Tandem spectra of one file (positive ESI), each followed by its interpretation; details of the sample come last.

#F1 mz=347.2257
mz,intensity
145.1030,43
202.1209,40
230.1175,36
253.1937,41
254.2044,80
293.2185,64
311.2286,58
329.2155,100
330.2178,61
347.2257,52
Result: Ion formula probably C21H31O4+. Observed at 3.8 min.

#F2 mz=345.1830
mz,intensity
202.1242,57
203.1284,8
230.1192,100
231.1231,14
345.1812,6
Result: C19H25N2O4+; most likely C19H24N2O4 as [M+H]+. No structure assigned. Estimated probability 0.74. Observed at 3.9 min.
Annotated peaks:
- 202.1242 C13H16NO+
- 230.1192 C14H16NO2+
- 345.1812 C19H25N2O4+ precursor
Candidates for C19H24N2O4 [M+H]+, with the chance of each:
- CC(C)C(NC(=O)C=Cc1ccccc1)C(=O)N1CCCC1C(=O)O 16%
- O=C(O)C1CCCN1C(=O)C1CCCN1C(=O)CCc1ccccc1 (in silico) 7%
- not listed 77%

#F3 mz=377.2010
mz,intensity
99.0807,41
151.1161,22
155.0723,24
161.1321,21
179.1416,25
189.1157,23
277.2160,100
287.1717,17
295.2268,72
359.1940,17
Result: Losses from the precursor: H2O to 359.1940. No formula scored well. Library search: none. Observed at 4.0 min.

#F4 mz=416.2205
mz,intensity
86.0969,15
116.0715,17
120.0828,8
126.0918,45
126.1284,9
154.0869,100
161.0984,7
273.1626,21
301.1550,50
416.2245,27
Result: Ion formula probably C22H30N3O5+. A better scan would help confirm this. Estimated probability 0.69. Observed at 3.7 min.
Annotated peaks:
- 86.0969 C5H12N+
- 116.0715 C5H10NO2+
- 120.0828 C8H10N+
- 126.0918 C7H12NO+
- 126.1284 C8H16N+
- 154.0869 C8H12NO2+
- 161.0984 C11H13O+
- 273.1626 C16H21N2O2+
- 301.1550 C17H21N2O3+
- 416.2245 C22H30N3O5+ precursor

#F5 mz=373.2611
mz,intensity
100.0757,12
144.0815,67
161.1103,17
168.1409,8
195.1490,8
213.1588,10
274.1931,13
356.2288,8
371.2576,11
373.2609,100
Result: C21H33N4O2+; most likely C21H32N4O2 as [M+H]+. No structure assigned. Likely class: Carboxylic acids and derivatives. A better scan would help confirm this. Estimated probability 0.88. Observed at 3.7 min.
Annotated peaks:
- 100.0757 C5H10NO+
- 144.0815 C10H10N+
- 168.1409 C10H18NO+
- 195.1490 C11H19N2O+
- 274.1931 C16H24N3O+
- 373.2609 C21H33N4O2+ precursor

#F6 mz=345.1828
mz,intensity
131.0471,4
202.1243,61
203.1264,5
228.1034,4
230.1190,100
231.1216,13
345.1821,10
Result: C19H25N2O4+; most likely C19H24N2O4 as [M+H]+. No structure assigned. Estimated probability 0.74. Observed at 3.9 min.
Annotated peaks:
- 131.0471 C4H7N2O3+
- 202.1243 C13H16NO+
- 228.1034 C14H14NO2+
- 230.1190 C14H16NO2+
- 345.1821 C19H25N2O4+ precursor
Candidates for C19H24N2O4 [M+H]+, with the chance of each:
- CC(C)C(NC(=O)C=Cc1ccccc1)C(=O)N1CCCC1C(=O)O 16%
- O=C(O)C1CCCN1C(=O)C1CCCN1C(=O)CCc1ccccc1 (in silico) 7%
- not listed 77%

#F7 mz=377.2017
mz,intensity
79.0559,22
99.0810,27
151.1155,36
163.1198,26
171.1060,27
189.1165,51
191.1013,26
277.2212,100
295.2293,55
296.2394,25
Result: Fragments with one fitting formula: 79.0559 C6H7+. No formula scored well. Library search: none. Observed at 4.0 min.

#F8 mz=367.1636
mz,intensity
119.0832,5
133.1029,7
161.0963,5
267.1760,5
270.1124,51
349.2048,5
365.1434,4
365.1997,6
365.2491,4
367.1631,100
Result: Ion formula probably C19H24N2NaO4+. A better scan would help confirm this. Estimated probability 0.81. Observed at 3.9 min.
Annotated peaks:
- 133.1029 C10H13+
- 161.0963 C11H13O+
- 267.1760 C17H24NaO+
- 367.1631 C19H24N2NaO4+ precursor

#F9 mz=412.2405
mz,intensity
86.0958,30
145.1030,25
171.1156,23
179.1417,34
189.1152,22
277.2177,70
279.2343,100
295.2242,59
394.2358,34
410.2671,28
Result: Fragments with one fitting formula: 145.1030 C11H13+, 86.0958 C5H12N+. No formula scored well. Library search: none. Observed at 4.0 min.

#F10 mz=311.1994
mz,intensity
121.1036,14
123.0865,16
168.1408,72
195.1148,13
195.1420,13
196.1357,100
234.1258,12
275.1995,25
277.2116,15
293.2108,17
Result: C16H27N2O4+; most likely C16H26N2O4 as [M+H]+. No structure assigned. A better scan would help confirm this. Estimated probability 0.75. Observed at 3.8 min.
Annotated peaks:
- 168.1408 C10H18NO+
- 195.1148 C10H15N2O2+
- 196.1357 C11H18NO2+

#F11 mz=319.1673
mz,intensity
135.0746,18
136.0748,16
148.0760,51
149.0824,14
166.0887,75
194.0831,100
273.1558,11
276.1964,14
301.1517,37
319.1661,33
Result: Ion formula probably C17H23N2O4+. Estimated probability 0.59. Observed at 3.8 min.
Annotated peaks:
- 148.0760 C9H10NO+
- 149.0824 C6H13O4+
- 166.0887 C9H12NO2+
- 194.0831 C10H12NO3+
- 319.1661 C17H23N2O4+ precursor

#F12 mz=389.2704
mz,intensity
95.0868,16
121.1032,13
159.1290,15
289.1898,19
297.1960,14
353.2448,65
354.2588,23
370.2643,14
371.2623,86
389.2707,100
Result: Ion formula probably C24H37O4+. Observed at 3.9 min.

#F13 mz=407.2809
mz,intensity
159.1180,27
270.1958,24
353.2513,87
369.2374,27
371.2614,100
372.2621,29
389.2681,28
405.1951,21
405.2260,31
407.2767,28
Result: Losses from the precursor: 2 H2O to 371.2614, 3 H2O to 353.2513. Fragments with one fitting formula: 159.1180 C12H15+. No formula scored well. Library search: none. Observed at 3.8 min.

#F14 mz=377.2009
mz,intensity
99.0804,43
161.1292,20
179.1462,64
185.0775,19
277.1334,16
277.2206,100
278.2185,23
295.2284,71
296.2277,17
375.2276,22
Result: No formula scored well. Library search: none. Observed at 4.0 min.

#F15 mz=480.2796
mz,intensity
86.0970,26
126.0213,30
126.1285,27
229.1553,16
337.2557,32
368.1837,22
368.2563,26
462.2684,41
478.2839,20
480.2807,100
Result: Ion formula probably C26H42NO5S+. Estimated probability 0.59. Observed at 4.0 min.
Annotated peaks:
- 86.0970 C5H12N+
- 126.0213 C2H8NO3S+
- 126.1285 C8H16N+
- 462.2684 C26H40NO4S+
- 480.2807 C26H42NO5S+ precursor

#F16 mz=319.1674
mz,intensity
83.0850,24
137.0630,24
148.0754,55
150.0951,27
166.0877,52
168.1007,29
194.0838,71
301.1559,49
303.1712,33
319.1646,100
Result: Ion formula probably C17H23N2O4+. Estimated probability 0.59. Observed at 3.8 min.
Annotated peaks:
- 83.0850 C6H11+
- 148.0754 C9H10NO+
- 166.0877 C9H12NO2+
- 194.0838 C10H12NO3+
- 301.1559 C17H21N2O3+
- 319.1646 C17H23N2O4+ precursor
Candidates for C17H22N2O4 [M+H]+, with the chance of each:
- CCc1c(Cc2[nH]c(C(=O)O)c(C)c2CC)[nH]c(C(=O)O)c1C 19%
- not listed 81%

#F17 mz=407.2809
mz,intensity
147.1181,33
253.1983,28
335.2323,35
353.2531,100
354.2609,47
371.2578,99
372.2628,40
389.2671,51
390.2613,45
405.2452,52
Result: Ion formula probably C24H39O5+. Observed at 3.8 min.

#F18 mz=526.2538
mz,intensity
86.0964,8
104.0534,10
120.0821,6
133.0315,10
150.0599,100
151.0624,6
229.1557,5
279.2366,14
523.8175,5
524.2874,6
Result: Fragments with one fitting formula: 120.0821 C8H10N+, 86.0964 C5H12N+. No formula scored well. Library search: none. Observed at 3.7 min.

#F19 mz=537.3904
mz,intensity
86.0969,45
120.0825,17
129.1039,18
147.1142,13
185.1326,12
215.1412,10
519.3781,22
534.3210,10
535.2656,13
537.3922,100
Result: The ion is C30H53N2O6+. A better scan would help confirm this. Estimated probability 0.96. Observed at 3.7 min.
Annotated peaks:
- 86.0969 C5H12N+
- 120.0825 C8H10N+
- 129.1039 C6H13N2O+
- 147.1142 C6H15N2O2+
- 185.1326 C14H17+
- 215.1412 C10H19N2O3+
- 519.3781 C30H51N2O5+
- 537.3922 C30H53N2O6+ precursor

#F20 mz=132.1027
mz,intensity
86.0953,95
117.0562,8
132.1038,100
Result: The ion is C6H14NO2+. A better scan would help confirm this. Observed at 3.7 min.

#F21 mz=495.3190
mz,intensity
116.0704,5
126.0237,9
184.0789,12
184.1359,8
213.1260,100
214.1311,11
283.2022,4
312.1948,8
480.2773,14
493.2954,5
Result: Ion formula probably C25H43N4O6+. Estimated probability 0.67. Observed at 4.1 min.
Annotated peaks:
- 116.0704 C5H10NO2+
- 184.1359 C10H18NO2+
- 213.1260 C10H17N2O3+
- 283.2022 C15H27N2O3+
- 312.1948 C15H26N3O4+

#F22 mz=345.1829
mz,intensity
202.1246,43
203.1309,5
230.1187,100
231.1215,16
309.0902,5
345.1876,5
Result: C19H25N2O4+; most likely C19H24N2O4 as [M+H]+. No structure assigned. Estimated probability 0.72. Observed at 3.9 min.
Annotated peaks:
- 202.1246 C13H16NO+
- 203.1309 C10H19O4+
- 230.1187 C14H16NO2+
Candidates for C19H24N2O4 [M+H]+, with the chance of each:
- CC(C)C(NC(=O)C=Cc1ccccc1)C(=O)N1CCCC1C(=O)O 16%
- O=C(O)C1CCCN1C(=O)C1CCCN1C(=O)CCc1ccccc1 (in silico) 7%
- not listed 77%

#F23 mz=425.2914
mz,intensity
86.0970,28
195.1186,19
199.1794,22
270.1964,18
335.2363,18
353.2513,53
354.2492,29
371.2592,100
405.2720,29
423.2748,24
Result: Losses from the precursor: 3 H2O to 371.2592. Fragments with one fitting formula: 86.0970 C5H12N+. No formula scored well. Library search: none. Observed at 3.8 min.

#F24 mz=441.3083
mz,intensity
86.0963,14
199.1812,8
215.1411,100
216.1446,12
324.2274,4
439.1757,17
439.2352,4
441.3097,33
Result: C22H41N4O5+; most likely C22H40N4O5 as [M+H]+. No structure assigned. A better scan would help confirm this. Estimated probability 0.90. Observed at 4.0 min.
Annotated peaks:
- 86.0963 C5H12N+
- 199.1812 C11H23N2O+
- 215.1411 C10H19N2O3+
- 324.2274 C17H30N3O3+
- 441.3097 C22H41N4O5+ precursor
Candidates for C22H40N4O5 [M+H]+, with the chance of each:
- CCC(C)C(NC(=O)C(N)CC(C)C)C(=O)N1CCCC1C(=O)NC(C(=O)O)C(C)C (in silico) 4%
- CC(C)CC(N)C(=O)NC(CC(C)C)C(=O)N1CCCC1C(=O)NC(C(=O)O)C(C)C (in silico) 4%
- CCC(C)C(N)C(=O)NC(C(=O)N1CCCC1C(=O)NC(C(=O)O)C(C)C)C(C)CC (in silico) 3%
- not listed 89%

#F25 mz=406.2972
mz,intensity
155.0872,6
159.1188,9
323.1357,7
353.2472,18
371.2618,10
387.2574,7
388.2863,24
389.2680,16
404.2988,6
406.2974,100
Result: The ion is C24H40NO4+. Observed at 4.0 min.

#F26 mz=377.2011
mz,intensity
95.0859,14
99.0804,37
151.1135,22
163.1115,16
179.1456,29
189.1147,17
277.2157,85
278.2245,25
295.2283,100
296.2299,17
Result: No formula scored well. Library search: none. Observed at 4.0 min.

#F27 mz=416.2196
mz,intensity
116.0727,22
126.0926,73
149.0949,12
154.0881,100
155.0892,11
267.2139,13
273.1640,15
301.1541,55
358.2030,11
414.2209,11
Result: C22H30N3O5+; most likely C22H29N3O5 as [M+H]+. No structure assigned. A better scan would help confirm this. Estimated probability 0.89. Observed at 3.8 min.
Annotated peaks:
- 116.0727 C5H10NO2+
- 126.0926 C7H12NO+
- 154.0881 C8H12NO2+
- 267.2139 C20H27+
- 301.1541 C17H21N2O3+
- 358.2030 C21H28NO4+
Candidates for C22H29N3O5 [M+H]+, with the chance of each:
- CCC(=O)N1CCCC1C(=O)NC(Cc1ccccc1)C(=O)N1CCCC1C(=O)O (in silico) 10%
- not listed 90%

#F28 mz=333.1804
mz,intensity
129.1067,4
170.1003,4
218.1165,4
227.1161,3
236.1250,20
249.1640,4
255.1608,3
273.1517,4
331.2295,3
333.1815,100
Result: Ion formula probably C16H26N2NaO4+. A better scan would help confirm this. Observed at 3.7 min.

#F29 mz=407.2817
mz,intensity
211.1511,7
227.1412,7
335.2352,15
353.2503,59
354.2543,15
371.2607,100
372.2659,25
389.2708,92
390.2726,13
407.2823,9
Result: [M+H]+ of C24H38O5; a weak lead is 3-Dehydrocholic acid, CC(CCC(=O)O)C1CCC2C3C(O)CC4CC(=O)CCC4(C)C3CC(O)C12C or something close to it. Estimated probability 0.51. Observed at 3.9 min.
Annotated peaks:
- 211.1511 C16H19+
- 353.2503 C24H33O2+
- 371.2607 C24H35O3+
- 389.2708 C24H37O4+
- 407.2823 C24H39O5+ precursor
Candidates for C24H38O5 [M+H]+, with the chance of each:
- 3-Dehydrocholic acid, CC(CCC(=O)O)C1CCC2C3C(O)CC4CC(=O)CCC4(C)C3CC(O)C12C 24%
- not listed 76%

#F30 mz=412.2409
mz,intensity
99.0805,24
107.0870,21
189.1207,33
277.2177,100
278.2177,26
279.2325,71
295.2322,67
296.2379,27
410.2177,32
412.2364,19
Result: Fragments with one fitting formula: 107.0870 C8H11+. No formula scored well. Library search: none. Observed at 4.0 min.

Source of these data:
Sample origin: Mus musculus
Instrument: maXis
Preparation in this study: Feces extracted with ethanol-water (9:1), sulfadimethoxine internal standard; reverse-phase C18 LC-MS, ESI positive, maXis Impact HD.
Extract: ethanol-water (9:1)
Time: 11 months
Strain: C57Bl/6
Material: feces
Health: obese, CD8KO
Treatment: high-fat diet
Antibiotics: none
Genotype: Cd8a knockout
Method: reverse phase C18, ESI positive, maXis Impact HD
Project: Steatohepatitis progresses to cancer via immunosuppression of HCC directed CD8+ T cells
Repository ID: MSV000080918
